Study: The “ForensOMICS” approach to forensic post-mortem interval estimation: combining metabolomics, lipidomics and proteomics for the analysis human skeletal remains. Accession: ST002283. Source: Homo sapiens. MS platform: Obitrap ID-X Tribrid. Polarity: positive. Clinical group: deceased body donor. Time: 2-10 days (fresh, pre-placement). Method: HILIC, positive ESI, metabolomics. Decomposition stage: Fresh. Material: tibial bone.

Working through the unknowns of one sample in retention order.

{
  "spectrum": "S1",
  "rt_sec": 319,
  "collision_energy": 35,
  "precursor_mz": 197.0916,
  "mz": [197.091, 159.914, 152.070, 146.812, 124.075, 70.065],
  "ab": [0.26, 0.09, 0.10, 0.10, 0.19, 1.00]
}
Ion C9H13N2O3+, likely [M+H]+ of C9H12N2O3; structure open. Estimated probability 0.84.
Fragment ions: 70.065 C4H8N+ loss of C5H5NO3; 124.075 C7H10NO+ loss of C2H3NO2; 152.070 C8H10NO2+ loss of CH3NO; 197.091 C9H13N2O3+ (precursor)

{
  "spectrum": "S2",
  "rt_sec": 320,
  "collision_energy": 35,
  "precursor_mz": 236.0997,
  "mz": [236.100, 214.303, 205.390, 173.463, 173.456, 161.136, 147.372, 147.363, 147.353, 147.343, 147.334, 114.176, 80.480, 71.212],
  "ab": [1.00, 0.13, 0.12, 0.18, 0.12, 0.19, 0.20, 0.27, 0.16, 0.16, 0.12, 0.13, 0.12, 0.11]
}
Ion formula C9H15N3NaO3+; adduct and structure open. This ion alone may not settle the call. Some main peaks are unassigned, so the spectrum may be mixed.

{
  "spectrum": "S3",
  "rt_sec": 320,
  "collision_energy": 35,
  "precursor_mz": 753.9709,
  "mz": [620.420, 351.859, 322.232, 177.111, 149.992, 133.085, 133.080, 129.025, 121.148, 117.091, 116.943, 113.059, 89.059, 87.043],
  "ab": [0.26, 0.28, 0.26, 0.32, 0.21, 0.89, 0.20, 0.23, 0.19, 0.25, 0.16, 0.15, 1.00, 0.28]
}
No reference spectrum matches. No confident formula. The spectrum may be mixed.

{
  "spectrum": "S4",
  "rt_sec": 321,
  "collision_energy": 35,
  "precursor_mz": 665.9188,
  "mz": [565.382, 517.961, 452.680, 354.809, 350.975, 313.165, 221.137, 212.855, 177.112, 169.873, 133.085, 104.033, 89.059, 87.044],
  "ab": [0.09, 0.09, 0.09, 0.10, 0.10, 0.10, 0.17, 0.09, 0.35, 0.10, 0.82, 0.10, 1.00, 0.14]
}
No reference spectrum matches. No confident formula. The spectrum may be mixed.

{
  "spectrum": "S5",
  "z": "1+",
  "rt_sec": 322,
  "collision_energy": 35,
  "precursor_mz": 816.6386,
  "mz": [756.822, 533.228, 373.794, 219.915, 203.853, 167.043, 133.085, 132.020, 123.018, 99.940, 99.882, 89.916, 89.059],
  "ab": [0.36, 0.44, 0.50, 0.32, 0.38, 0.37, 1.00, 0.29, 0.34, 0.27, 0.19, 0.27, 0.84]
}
Tentative composition C42H90NO13+. Some main peaks are unassigned, so the spectrum may be mixed.

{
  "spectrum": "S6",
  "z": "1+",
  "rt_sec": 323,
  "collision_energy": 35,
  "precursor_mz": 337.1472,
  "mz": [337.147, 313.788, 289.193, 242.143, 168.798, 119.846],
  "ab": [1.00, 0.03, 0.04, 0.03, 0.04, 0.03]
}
Ion formula C13H22N4NaO5+; adduct and structure open. This ion alone may not settle the call.

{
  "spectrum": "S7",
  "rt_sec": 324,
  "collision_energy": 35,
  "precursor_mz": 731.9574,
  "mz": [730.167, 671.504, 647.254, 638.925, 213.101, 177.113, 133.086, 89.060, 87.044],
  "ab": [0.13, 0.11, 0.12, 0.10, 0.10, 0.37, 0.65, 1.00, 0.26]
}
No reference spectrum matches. No confident formula. The spectrum may be mixed.

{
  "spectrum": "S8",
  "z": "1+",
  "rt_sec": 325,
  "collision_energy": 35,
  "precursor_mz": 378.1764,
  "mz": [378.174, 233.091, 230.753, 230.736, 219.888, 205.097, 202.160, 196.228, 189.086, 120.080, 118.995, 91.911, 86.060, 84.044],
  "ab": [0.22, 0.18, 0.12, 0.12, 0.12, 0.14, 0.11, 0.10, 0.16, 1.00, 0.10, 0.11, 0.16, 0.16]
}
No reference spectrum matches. No confident formula.

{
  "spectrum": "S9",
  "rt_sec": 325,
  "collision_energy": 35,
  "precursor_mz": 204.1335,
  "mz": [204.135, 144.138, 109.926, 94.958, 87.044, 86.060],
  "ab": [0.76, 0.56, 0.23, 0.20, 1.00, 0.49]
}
Ion C8H18N3O3+, likely [M+H]+ of C8H17N3O3; structure open. This scan alone may not settle the call. Estimated probability 0.92.
Candidates for C8H17N3O3 [M+H]+, with the chance of each: NC(N)=NCCCC(=O)OCCCO (in silico), p=13%; something else, p=87%
Fragment ions: 86.060 C4H8NO+ loss of C4H10N2O2; 87.044 C4H7O2+ loss of C4H11N3O; 204.135 C8H18N3O3+ (precursor)

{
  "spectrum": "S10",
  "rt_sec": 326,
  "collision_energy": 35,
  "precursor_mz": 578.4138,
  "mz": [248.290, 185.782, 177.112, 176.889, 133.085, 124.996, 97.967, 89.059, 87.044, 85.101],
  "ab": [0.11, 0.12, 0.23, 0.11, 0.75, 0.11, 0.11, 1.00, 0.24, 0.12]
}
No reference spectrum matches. Formula candidates: C30H61NO7P+ 0.12.

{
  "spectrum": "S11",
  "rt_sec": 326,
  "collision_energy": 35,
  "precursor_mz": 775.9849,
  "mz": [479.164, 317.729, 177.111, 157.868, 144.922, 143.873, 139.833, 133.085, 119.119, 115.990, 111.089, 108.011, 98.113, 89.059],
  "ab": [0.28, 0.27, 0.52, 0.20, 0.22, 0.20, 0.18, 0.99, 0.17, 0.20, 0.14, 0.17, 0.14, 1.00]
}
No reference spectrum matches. No confident formula. The spectrum may be mixed.

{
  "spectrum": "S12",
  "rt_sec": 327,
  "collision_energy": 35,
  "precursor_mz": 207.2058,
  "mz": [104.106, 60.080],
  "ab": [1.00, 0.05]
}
Tentative composition C10H27N2O2+. Estimated probability 0.66.
Fragment ions: 60.080 C3H10N+ loss of C7H17NO2; 104.106 C5H14NO+ loss of C5H13NO

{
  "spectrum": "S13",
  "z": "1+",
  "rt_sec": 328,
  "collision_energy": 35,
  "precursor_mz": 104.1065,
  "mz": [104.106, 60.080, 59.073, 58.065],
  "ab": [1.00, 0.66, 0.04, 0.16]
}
Tentatively Choline, C[N+](C)(C)CCO or a related isomer (C5H14NO, [M]+). Class: Organonitrogen compounds. Estimated probability 0.62.
Candidates for C5H14NO [M]+, with the chance of each: Choline, C[N+](C)(C)CCO, p=47%; something else, p=53%
Fragment ions: 58.065 C3H8N+ loss of C2H6O; 60.080 C3H10N+ loss of C2H4O; 104.106 C5H14NO+ (precursor)

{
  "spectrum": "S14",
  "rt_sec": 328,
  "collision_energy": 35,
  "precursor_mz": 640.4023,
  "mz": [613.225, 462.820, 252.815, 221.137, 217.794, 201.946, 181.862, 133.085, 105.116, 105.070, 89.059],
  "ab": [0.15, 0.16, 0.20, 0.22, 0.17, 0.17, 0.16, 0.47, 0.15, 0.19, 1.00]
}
Tentative composition C34H58NO10+. Estimated probability 0.51.
Fragment ions: 105.070 C8H9+

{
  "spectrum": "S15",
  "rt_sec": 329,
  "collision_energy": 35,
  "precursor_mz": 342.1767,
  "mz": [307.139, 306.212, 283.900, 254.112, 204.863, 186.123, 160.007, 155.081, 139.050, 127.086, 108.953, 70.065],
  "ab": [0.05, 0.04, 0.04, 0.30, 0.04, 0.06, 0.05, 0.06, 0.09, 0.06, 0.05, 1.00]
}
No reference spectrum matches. No confident formula.

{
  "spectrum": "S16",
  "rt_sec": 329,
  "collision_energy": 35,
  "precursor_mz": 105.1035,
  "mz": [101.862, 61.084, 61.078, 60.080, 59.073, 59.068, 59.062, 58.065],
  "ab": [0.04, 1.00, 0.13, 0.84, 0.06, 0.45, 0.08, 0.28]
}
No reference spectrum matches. No confident formula. The spectrum may be mixed.

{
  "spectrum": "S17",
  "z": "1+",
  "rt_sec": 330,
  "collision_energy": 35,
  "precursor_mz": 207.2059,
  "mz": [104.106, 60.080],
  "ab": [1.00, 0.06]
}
Tentative composition C10H27N2O2+. Estimated probability 0.66.
Fragment ions: 60.080 C3H10N+ loss of C7H17NO2; 104.106 C5H14NO+ loss of C5H13NO

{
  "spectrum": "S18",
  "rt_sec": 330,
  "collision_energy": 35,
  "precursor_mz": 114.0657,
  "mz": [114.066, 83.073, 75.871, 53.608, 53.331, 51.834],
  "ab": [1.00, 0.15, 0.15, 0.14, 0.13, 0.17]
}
Ion formula C4H8N3O+; adduct and structure open. This scan alone may not settle the call.

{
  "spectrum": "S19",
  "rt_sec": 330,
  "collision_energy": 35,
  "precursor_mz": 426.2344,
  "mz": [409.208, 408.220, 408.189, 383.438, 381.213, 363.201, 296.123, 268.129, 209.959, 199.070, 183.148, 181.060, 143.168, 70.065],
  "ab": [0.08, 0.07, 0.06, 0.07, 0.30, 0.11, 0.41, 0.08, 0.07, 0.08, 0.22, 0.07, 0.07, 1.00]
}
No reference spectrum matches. Formula candidates: C22H33N3NaO4+ 0.18. Precursor loses CH3NO to 381.213.

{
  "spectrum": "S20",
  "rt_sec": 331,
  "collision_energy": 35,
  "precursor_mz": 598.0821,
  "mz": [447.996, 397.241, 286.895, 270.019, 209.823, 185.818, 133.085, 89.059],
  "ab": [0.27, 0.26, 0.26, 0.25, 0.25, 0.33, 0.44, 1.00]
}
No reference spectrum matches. No confident formula.

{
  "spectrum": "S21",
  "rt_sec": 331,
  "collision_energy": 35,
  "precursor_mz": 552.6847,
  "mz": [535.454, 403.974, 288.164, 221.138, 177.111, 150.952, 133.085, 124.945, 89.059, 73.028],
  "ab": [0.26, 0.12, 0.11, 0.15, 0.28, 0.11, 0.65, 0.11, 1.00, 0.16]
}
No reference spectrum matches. No confident formula.

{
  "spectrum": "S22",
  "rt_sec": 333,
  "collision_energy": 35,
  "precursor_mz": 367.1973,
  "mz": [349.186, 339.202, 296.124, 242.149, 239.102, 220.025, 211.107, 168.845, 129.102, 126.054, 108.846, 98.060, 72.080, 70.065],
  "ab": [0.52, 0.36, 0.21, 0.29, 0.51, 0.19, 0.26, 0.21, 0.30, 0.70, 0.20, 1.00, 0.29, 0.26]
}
Ion C17H27N4O5+, likely [M+H]+ of C17H26N4O5; structure open. Estimated probability 0.86.
Candidates for C17H26N4O5 [M+H]+, with the chance of each: O=CN1CCCC1C(=O)N1CC(O)CC1C(=O)NCC(=O)N1CCCC1 (in silico), p=19%; something else, p=81%
Fragment ions: 70.065 C4H8N+; 72.080 C4H10N+; 98.060 C5H8NO+; 126.054 C6H8NO2+; 129.102 C6H13N2O+; 211.107 C10H15N2O3+ loss of C7H12N2O2; 239.102 C11H15N2O4+ loss of C6H12N2O; 242.149 C11H20N3O3+ loss of C6H7NO2; 349.186 C17H25N4O4+ loss of H2O

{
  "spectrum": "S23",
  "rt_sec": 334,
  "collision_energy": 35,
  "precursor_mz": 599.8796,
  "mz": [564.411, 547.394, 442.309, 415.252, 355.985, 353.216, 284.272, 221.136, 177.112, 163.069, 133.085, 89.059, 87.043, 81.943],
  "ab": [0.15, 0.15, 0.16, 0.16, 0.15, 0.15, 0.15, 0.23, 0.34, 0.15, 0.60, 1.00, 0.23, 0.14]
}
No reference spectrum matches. No confident formula. The spectrum may be mixed.

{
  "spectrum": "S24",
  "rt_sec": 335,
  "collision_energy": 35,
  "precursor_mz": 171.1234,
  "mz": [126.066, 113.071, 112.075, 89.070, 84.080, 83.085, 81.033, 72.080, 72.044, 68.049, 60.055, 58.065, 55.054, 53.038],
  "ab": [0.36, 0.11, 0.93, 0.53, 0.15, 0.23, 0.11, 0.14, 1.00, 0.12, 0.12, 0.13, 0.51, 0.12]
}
Ion C7H15N4O+, likely [M+H]+ of C7H14N4O; structure open. Estimated probability 0.87. The spectrum may be mixed.
Fragment ions: 53.038 C4H5+ loss of C3H10N4O; 55.054 C4H7+ loss of C3H8N4O; 58.065 C3H8N+ loss of C4H7N3O; 68.049 C4H6N+ loss of C3H9N3O; 72.044 C3H6NO+ loss of C4H9N3; 72.080 C4H10N+ loss of C3H5N3O; 81.033 C5H5O+ loss of C2H10N4; 84.080 C5H10N+ loss of C2H5N3O; 89.070 C3H9N2O+ loss of C4H6N2; 112.075 C6H10NO+ loss of CH5N3; 113.071 C5H9N2O+ loss of C2H6N2; 126.066 C5H8N3O+ loss of C2H7N

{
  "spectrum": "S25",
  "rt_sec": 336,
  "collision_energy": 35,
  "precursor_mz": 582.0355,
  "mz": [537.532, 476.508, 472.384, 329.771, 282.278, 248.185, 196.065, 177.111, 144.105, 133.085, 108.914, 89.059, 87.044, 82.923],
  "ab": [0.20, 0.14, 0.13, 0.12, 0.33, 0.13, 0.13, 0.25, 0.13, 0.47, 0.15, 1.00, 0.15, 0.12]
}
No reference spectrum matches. No confident formula.

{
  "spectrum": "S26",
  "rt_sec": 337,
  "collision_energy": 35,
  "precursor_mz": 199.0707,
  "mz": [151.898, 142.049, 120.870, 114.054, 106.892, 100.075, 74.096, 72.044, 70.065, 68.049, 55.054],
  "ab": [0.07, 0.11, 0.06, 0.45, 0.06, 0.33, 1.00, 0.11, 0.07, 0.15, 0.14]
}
Ion formula C8H11N2O4+; adduct and structure open. This scan alone may not settle the call. Estimated probability 0.97. The spectrum may be mixed.
Fragment ions: 55.054 C4H7+ loss of C4H4N2O4; 68.049 C4H6N+ loss of C4H5NO4; 70.065 C4H8N+ loss of C4H3NO4; 72.044 C3H6NO+ loss of C5H5NO3; 100.075 C5H10NO+ loss of C3HNO3; 114.054 C5H8NO2+ loss of C3H3NO2; 142.049 C6H8NO3+ loss of C2H3NO

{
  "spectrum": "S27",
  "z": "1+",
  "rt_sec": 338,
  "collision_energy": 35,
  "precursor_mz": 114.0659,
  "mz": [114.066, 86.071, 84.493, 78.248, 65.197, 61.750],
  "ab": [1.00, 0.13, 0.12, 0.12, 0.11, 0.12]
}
Ion formula C4H8N3O+; adduct and structure open. This scan alone may not settle the call.

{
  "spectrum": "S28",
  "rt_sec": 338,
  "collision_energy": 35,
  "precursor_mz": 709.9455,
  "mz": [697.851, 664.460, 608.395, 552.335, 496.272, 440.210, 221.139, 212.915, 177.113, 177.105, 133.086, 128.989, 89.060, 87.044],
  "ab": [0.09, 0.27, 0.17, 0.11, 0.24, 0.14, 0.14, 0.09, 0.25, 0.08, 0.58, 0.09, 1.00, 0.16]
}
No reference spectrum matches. No confident formula. The spectrum may be mixed.

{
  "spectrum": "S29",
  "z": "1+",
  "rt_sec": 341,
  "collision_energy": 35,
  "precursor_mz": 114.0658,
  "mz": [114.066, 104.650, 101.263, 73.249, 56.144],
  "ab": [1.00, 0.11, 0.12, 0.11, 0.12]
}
Tentative composition C4H8N3O+. This scan alone may not settle the call.
